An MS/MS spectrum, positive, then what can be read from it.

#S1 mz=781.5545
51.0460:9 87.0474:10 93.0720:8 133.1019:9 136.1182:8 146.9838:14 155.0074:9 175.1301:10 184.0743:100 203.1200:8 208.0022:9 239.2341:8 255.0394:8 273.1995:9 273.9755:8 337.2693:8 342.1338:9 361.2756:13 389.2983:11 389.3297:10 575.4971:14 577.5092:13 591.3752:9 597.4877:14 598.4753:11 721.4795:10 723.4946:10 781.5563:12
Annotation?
A weak lead: PC 36:5, C44H78NO8P, [M+H]+. What was isolated is the M+1 isotope of that ion. Estimated probability 0.52. RT 622 s.

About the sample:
MS platform: maXis
Study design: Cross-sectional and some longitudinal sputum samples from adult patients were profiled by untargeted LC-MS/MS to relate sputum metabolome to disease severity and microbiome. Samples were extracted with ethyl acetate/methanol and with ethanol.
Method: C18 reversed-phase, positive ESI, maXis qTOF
Run type: blank
Dataset: Cross Sectional CF Sputum Samples
Tags: cystic fibrosis, sputum
